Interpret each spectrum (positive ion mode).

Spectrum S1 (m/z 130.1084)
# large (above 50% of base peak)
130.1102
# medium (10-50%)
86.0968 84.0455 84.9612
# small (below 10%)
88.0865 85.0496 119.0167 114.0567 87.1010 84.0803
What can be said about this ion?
Likely formula C4H11N5 ([M+H]+, ion C4H12N5+). It comes off at 32 s.

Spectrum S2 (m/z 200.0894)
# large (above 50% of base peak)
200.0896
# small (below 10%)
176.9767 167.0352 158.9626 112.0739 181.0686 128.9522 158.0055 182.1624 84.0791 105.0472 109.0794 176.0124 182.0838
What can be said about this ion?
Best ion formula, uncertain: C7H15NNaO4+. This ion alone may not settle the call. It comes off at 45 s.

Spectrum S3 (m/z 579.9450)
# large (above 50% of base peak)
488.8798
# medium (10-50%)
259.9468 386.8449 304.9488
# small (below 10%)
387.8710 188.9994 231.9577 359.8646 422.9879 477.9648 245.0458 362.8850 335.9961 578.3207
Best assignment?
Likely inorganic or metal-containing ion. Estimated probability 0.65. It comes off at 51 s.

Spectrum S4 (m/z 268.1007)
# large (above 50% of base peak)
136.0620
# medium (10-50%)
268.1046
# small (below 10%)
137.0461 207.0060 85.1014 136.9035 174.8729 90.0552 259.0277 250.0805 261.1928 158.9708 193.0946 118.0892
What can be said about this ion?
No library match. Formula: undetermined. Fragments with one fitting formula: 90.0552 C3H8NO2+, 85.1014 C6H13+. It comes off at 51 s.

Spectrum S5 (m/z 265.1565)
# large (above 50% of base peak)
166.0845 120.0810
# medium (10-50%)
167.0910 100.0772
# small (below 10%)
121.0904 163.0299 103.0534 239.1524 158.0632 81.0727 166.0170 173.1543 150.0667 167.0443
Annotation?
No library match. Formula: undetermined. Fragments with one fitting formula: 173.1543 C10H21O2+, 120.0810 C8H10N+. Often a marker: 120.0810 (phenylalanine immonium); isomers are possible. It comes off at 62 s.

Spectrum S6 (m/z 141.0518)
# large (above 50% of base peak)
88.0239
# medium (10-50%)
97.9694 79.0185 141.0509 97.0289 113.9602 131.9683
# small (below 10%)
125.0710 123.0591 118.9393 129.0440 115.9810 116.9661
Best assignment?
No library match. Formula: undetermined. Fragments with one fitting formula: 97.0289 C5H5O2+. It comes off at 83 s.

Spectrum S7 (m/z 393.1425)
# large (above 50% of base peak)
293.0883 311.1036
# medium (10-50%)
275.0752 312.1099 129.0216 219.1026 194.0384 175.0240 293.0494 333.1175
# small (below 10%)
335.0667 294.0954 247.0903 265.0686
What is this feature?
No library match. Tentative formulas, best first: C20H20F3N2O3+ (79% of fragment height). It comes off at 85 s.

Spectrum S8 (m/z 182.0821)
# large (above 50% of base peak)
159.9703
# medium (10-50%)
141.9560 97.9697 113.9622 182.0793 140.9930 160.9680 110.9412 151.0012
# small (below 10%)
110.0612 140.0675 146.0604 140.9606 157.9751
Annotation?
Best ion formula, uncertain: C9H12NO3+. Some main peaks are unassigned, so the spectrum may be mixed. It comes off at 90 s.

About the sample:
Organism or sample type: Homo sapiens
Acquired on: maXis
Preparation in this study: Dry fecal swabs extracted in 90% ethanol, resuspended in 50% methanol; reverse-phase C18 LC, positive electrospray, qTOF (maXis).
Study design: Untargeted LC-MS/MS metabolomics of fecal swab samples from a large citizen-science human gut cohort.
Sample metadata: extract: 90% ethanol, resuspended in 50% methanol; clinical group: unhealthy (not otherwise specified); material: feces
Project: AmericanGut3K dataset
